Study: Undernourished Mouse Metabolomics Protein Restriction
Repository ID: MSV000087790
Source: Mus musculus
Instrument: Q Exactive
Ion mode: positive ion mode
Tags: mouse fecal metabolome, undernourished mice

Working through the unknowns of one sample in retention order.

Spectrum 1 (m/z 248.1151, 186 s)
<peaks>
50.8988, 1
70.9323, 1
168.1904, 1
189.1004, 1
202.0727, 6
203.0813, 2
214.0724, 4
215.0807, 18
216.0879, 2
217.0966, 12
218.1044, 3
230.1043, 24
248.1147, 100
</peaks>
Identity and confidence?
C11H14N5O2+; most likely C11H13N5O2 as [M+H]+. No structure assigned. A better scan would help confirm this.
Fragment ions: 248.1147: C11H14N5O2+ precursor; 230.1043: C11H12N5O+ (H2O lost); 218.1044: C10H12N5O+ (CH2O lost); 216.0879: C10H10N5O+ (CH4O lost); 214.0724: C10H8N5O+ (CH6O lost); 202.0727: C9H8N5O+ (C2H6O lost)

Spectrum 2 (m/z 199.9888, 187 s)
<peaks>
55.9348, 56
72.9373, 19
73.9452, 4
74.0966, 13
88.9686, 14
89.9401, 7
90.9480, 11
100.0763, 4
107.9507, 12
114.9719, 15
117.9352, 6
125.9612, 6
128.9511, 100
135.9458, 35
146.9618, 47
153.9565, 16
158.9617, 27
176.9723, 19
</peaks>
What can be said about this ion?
Reads as inorganic or metal-containing ion.

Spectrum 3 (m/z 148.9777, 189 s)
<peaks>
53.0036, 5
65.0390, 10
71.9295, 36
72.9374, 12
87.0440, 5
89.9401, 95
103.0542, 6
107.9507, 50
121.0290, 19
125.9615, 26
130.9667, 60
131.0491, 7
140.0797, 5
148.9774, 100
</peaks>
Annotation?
Reads as inorganic or metal-containing ion.

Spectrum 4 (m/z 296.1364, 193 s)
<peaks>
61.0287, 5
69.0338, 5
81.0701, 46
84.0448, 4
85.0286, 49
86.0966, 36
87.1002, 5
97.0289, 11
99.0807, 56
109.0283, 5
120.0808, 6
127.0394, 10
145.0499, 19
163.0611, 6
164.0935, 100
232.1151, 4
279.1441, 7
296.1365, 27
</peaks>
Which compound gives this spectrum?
C12H18N5O4+; most likely C12H17N5O4 as [M+H]+. No structure assigned.
Possible structures for C12H17N5O4 [M+H]+ (probability): N6,N6-Dimethyladenosine, CN(C)c1ncnc2c1ncn2C1OC(CO)C(O)C1O (33%); something else (67%)
Fragment ions: 296.1365: C12H18N5O4+ precursor; 164.0935: C7H10N5+; 163.0611: C7H7N4O+; 127.0394: C6H7O3+; 120.0808: C8H10N+; 109.0283: C6H5O2+; 99.0807: C6H11O+; 97.0289: C5H5O2+; 86.0966: C5H12N+; 85.0286: C4H5O2+; 84.0448: C4H6NO+; 81.0701: C6H9+; 69.0338: C4H5O+; 61.0287: C2H5O2+

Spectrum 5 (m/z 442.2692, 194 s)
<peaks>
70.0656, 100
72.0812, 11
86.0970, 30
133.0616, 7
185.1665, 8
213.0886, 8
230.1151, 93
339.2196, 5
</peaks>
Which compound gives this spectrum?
C20H36N5O6+; most likely C20H35N5O6 as [M+H]+. No structure assigned. A better scan would help confirm this.
Fragment ions: 230.1151: C9H16N3O4+; 213.0886: C9H13N2O4+; 185.1665: C10H21N2O+; 133.0616: C4H9N2O3+; 86.0970: C5H12N+; 72.0812: C4H10N+; 70.0656: C4H8N+

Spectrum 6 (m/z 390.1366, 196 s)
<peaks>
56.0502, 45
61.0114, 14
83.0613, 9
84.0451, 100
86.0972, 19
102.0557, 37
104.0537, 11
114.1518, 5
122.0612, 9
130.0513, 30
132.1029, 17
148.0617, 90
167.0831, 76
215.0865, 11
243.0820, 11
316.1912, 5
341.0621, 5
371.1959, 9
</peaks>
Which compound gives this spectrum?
The ion is C15H24N3O7S+. A better scan would help confirm this.
Possible structures (probability): Glu-Met-Glu, CSCCC(NC(=O)C(N)CCC(=O)O)C(=O)NC(CCC(=O)O)C(=O)O as [M+H-H2O]+ (11%); CSCCC(NC(=O)C1CCC(=O)N1)C(=O)NC(CCC(=O)O)C(=O)O as [M+H]+ (in silico) (9%); CC=C(NC(=O)C(CCSC)NC=O)C(=O)NC(CCC(=O)O)C(=O)O as [M+H]+ (in silico) (3%); something else (77%)
Fragment ions: 243.0820: C10H15N2O3S+; 167.0831: C8H11N2O2+; 148.0617: C5H10NO4+; 132.1029: C6H14NO2+; 130.0513: C5H8NO3+; 122.0612: C7H8NO+; 104.0537: C4H10NS+; 102.0557: C4H8NO2+; 86.0972: C5H12N+; 84.0451: C4H6NO+; 83.0613: C4H7N2+; 61.0114: C2H5S+; 56.0502: C3H6N+

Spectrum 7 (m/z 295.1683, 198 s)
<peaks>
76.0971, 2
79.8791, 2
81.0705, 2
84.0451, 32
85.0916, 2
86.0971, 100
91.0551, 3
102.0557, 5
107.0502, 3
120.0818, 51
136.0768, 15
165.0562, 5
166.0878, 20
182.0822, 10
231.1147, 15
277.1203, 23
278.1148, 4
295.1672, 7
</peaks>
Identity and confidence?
[M+H]+ of C15H22N2O4; a weak lead is CC(=O)NC(CCCCNCc1ccccc1O)C(=O)O or something close to it. A better scan would help confirm this.
Possible structures for C15H22N2O4 [M+H]+ (probability): CC(=O)NC(CCCCNCc1ccccc1O)C(=O)O (35%); CC(=O)N(Cc1ccccc1O)C(CCCCN)C(=O)O (5%); something else (60%)
Fragment ions: 295.1672: C15H23N2O4+ precursor; 231.1147: C13H15N2O2+ (C2H8O2 lost); 182.0822: C9H12NO3+; 166.0878: C9H12NO2+; 165.0562: C9H9O3+; 136.0768: C8H10NO+; 120.0818: C8H10N+; 102.0557: C4H8NO2+; 86.0971: C5H12N+; 84.0451: C4H6NO+

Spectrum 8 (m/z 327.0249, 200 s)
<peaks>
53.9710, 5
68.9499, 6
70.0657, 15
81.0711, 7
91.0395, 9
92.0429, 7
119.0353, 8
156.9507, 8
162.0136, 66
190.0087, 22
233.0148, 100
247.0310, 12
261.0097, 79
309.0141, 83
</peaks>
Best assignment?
[M+H]+ of C11H10N4O4S2; best candidate, uncertain: Hirudonucleodisulfide b, CSc1c(C(O)CO)sc2nc3[nH]c(=O)[nH]c(=O)c3nc12. A better scan would help confirm this.
Possible structures for C11H10N4O4S2 [M+H]+ (probability): Hirudonucleodisulfide b, CSc1c(C(O)CO)sc2nc3[nH]c(=O)[nH]c(=O)c3nc12 (57%); something else (43%)
Fragment ions: 309.0141: C11H9N4O3S2+ (H2O lost); 91.0395: C3H7O3+

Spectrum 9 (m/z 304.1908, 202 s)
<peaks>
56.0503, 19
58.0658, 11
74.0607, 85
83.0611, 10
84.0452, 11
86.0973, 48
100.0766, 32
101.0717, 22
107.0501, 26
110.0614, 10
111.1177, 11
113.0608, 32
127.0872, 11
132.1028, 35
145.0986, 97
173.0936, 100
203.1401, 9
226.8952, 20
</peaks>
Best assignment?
Ion formula probably C18H26NO3+.
Fragment ions: 132.1028: C6H14NO2+; 113.0608: C6H9O2+; 111.1177: C8H15+; 110.0614: C6H8NO+; 107.0501: C7H7O+; 100.0766: C5H10NO+; 86.0973: C5H12N+; 84.0452: C4H6NO+; 74.0607: C3H8NO+; 58.0658: C3H8N+; 56.0503: C3H6N+

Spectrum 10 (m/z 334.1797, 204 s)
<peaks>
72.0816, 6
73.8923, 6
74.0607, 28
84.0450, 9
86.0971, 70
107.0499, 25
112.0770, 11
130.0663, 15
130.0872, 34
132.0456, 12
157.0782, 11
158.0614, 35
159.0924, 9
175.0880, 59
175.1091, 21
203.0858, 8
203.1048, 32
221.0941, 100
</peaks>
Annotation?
C17H24N3O4+; most likely C17H23N3O4 as [M+H]+. No structure assigned.
Possible structures for C17H23N3O4 [M+H]+ (probability): CC(C)CC(NC(=O)C(N)CC1C(=O)Nc2ccccc21)C(=O)O (14%); CC(C)CC(N)C(=O)NC(CC1C(=O)Nc2ccccc21)C(=O)O (in silico) (7%); something else (79%)
Fragment ions: 203.0858: C16H11+; 175.1091: C7H15N2O3+; 175.0880: C10H11N2O+; 159.0924: C10H11N2+; 158.0614: C10H8NO+; 157.0782: C10H9N2+; 132.0456: C8H6NO+; 130.0872: C6H12NO2+; 130.0663: C9H8N+; 112.0770: C6H10NO+; 107.0499: C7H7O+; 86.0971: C5H12N+; 84.0450: C4H6NO+; 74.0607: C3H8NO+; 72.0816: C4H10N+

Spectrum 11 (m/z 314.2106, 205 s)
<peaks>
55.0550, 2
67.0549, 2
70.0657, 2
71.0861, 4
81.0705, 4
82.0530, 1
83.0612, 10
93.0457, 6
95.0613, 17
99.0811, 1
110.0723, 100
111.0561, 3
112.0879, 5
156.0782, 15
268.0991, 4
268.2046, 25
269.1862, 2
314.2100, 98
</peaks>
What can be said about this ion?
Ion formula probably C15H28N3O4+. A better scan would help confirm this.
Fragment ions: 314.2100: C15H28N3O4+ precursor; 268.2046: C14H26N3O2+ (CH2O2 lost); 112.0879: C5H10N3+; 110.0723: C5H8N3+; 95.0613: C5H7N2+; 93.0457: C5H5N2+; 83.0612: C4H7N2+; 81.0705: C6H9+

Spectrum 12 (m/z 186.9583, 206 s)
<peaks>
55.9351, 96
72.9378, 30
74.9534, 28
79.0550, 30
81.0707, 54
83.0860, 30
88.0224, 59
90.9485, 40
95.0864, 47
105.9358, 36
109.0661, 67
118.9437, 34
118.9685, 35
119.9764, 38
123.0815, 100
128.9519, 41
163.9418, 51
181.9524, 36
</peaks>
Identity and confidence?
Reads as inorganic or metal-containing ion.

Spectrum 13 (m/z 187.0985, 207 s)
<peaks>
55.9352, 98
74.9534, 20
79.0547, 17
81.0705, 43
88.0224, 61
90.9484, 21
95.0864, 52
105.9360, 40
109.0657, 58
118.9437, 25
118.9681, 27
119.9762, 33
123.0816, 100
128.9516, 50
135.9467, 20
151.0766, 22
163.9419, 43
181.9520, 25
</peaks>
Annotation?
The ion is C9H15O4+. A better scan would help confirm this. Some main peaks are unassigned, so the spectrum may be mixed.

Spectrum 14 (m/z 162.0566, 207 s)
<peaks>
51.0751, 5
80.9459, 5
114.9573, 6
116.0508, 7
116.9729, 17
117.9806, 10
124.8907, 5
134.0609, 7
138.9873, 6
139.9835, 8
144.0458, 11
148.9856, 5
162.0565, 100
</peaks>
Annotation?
The ion is C9H8NO2+. A better scan would help confirm this.

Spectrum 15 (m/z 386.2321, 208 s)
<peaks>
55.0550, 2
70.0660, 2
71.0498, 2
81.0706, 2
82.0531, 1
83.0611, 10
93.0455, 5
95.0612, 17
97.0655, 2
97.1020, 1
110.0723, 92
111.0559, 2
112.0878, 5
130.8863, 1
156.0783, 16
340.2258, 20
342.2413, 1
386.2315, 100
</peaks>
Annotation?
Ion formula probably C18H32N3O6+. Likely class: Carboxylic acids and derivatives.
Fragment ions: 386.2315: C18H32N3O6+ precursor; 340.2258: C17H30N3O4+ (CH2O2 lost); 112.0878: C5H10N3+; 110.0723: C5H8N3+; 95.0612: C5H7N2+; 93.0455: C5H5N2+; 83.0611: C4H7N2+

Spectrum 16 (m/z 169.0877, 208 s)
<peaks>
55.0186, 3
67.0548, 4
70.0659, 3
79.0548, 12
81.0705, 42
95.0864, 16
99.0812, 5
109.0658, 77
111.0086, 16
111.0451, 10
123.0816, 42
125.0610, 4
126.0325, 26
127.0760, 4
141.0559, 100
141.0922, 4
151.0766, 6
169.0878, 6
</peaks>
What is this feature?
C9H13O3+; most likely C9H12O3 as [M+H]+. No structure assigned. A better scan would help confirm this.
Fragment ions: 169.0878: C9H13O3+ precursor; 151.0766: C9H11O2+ (H2O lost); 141.0559: C7H9O3+ (C2H4 lost); 125.0610: C7H9O2+ (C2H4O lost); 123.0816: C8H11O+ (CH2O2 lost); 111.0451: C6H7O2+ (C3H6O lost); 111.0086: C5H3O3+ (C4H10 lost); 109.0658: C7H9O+ (C2H4O2 lost); 99.0812: C6H11O+ (C3H2O2 lost); 95.0864: C7H11+ (C2H2O3 lost); 81.0705: C6H9+ (C3H4O3 lost); 79.0548: C6H7+ (C3H6O3 lost)

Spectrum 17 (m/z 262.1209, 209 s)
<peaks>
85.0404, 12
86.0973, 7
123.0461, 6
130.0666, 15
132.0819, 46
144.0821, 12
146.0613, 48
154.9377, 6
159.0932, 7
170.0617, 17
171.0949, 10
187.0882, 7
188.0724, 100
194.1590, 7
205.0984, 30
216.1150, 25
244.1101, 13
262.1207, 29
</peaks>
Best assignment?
Ion formula probably C10H20N3O3S+.
Fragment ions: 262.1207: C10H20N3O3S+ precursor; 244.1101: C10H18N3O2S+ (H2O lost); 216.1150: C9H18N3OS+ (CH2O2 lost); 188.0724: C8H14NO2S+ (C2H6N2O lost); 187.0882: C8H15N2OS+ (C2H5NO2 lost); 171.0949: C8H15N2S+ (C2H5NO3 lost); 170.0617: C3H12N3O3S+ (C7H8 lost); 159.0932: C10H11N2+; 146.0613: C9H8NO+; 144.0821: C10H10N+; 132.0819: C9H10N+; 130.0666: C9H8N+; 86.0973: C5H12N+; 85.0404: C3H5N2O+

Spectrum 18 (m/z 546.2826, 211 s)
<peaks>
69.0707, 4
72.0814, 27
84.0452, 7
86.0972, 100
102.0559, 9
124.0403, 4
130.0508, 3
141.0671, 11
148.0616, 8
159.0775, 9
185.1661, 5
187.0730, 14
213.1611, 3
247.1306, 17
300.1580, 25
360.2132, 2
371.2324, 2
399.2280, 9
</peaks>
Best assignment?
C23H40N5O10+; most likely C23H39N5O10 as [M+H]+. No structure assigned. Likely class: Carboxylic acids and derivatives. A better scan would help confirm this.
Possible structures for C23H39N5O10 [M+H]+ (probability): CCC(C)C(NC(=O)C(CCC(=O)O)NC(=O)CN)C(=O)NC(C(=O)NC(CCC(=O)O)C(=O)O)C(C)C (in silico) (10%); something else (90%)
Fragment ions: 187.0730: C7H11N2O4+; 185.1661: C10H21N2O+; 159.0775: C6H11N2O3+; 141.0671: C6H9N2O2+; 124.0403: C6H6NO2+; 102.0559: C4H8NO2+; 86.0972: C5H12N+; 84.0452: C4H6NO+; 72.0814: C4H10N+

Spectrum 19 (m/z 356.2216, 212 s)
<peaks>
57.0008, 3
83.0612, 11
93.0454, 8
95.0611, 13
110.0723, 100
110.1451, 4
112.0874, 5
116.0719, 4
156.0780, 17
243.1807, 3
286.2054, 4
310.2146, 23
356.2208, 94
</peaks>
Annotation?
C17H30N3O5+; most likely C17H29N3O5 as [M+H]+. No structure assigned. Likely class: Carboxylic acids and derivatives. A better scan would help confirm this.
Fragment ions: 356.2208: C17H30N3O5+ precursor; 310.2146: C16H28N3O3+ (CH2O2 lost); 156.0780: C6H10N3O2+; 112.0874: C5H10N3+; 110.0723: C5H8N3+; 95.0611: C5H7N2+; 93.0454: C5H5N2+; 83.0612: C4H7N2+

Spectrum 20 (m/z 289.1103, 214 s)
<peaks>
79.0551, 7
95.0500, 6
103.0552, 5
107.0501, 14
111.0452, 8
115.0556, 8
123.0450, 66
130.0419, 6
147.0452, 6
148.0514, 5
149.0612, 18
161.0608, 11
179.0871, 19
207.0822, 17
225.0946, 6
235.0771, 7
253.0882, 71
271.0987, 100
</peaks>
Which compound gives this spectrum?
C16H17O5+; most likely C16H16O5 as [M+H]+. No structure assigned. A better scan would help confirm this.
Fragment ions: 271.0987: C16H15O4+ (H2O lost); 253.0882: C16H13O3+ (2 H2O lost); 235.0771: C16H11O2+ (3 H2O lost); 207.0822: C15H11O+ (CH6O4 lost); 179.0871: C14H11+; 161.0608: C10H9O2+; 149.0612: C9H9O2+; 147.0452: C9H7O2+; 123.0450: C7H7O2+; 115.0556: C9H7+; 111.0452: C6H7O2+; 107.0501: C7H7O+; 103.0552: C8H7+; 95.0500: C6H7O+; 79.0551: C6H7+

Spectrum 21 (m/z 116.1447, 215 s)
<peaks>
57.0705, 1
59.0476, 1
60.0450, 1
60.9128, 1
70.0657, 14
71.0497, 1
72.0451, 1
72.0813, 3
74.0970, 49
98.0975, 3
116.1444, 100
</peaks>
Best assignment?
C7H18N+; most likely C7H17N as [M+H]+. No structure assigned. Likely class: Organonitrogen compounds. A better scan would help confirm this.
Possible structures for C7H17N [M+H]+ (probability): Butylisopropylamine, CCCCNC(C)C (14%); methanidyl(dipropyl)azanium, [CH2-][NH+](CCC)CCC (3%); something else (83%)
Fragment ions: 116.1444: C7H18N+ precursor; 74.0970: C4H12N+ (C3H6 lost); 72.0813: C4H10N+ (C3H8 lost)

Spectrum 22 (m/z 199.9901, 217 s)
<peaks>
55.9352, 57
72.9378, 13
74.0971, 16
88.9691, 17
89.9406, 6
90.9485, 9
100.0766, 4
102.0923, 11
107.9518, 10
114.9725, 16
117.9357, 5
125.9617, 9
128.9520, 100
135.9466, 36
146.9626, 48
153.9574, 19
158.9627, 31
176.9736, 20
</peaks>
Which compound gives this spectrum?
Reads as inorganic or metal-containing ion.

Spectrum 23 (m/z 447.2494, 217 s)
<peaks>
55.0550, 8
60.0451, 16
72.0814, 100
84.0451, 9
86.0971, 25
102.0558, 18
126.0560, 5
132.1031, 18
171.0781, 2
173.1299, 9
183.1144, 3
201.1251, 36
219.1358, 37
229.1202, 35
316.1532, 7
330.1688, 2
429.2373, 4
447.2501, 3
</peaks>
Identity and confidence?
C19H35N4O8+; most likely C19H34N4O8 as [M+H]+. No structure assigned. A better scan would help confirm this.
Fragment ions: 447.2501: C19H35N4O8+ precursor; 429.2373: C19H33N4O7+ (H2O lost); 201.1251: C9H17N2O3+; 173.1299: C8H17N2O2+; 132.1031: C6H14NO2+; 126.0560: C6H8NO2+; 102.0558: C4H8NO2+; 86.0971: C5H12N+; 84.0451: C4H6NO+; 72.0814: C4H10N+; 60.0451: C2H6NO+; 55.0550: C4H7+

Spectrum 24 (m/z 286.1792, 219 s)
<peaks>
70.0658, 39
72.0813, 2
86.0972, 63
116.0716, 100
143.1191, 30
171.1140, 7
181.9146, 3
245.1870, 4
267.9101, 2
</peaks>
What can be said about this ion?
Ion formula probably C13H24N3O4+. A better scan would help confirm this.
Possible structures for C13H23N3O4 [M+H]+ (probability): Gly-Ile-Pro, CCC(C)C(NC(=O)CN)C(=O)N1CCCC1C(=O)O (29%); something else (71%)
Fragment ions: 171.1140: C8H15N2O2+; 143.1191: C7H15N2O+; 116.0716: C5H10NO2+; 86.0972: C5H12N+; 70.0658: C4H8N+

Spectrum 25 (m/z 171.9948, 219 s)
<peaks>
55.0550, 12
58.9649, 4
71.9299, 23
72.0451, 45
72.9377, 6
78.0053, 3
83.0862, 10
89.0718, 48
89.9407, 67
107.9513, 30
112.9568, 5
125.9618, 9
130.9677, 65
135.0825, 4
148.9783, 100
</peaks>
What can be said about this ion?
Reads as inorganic or metal-containing ion.
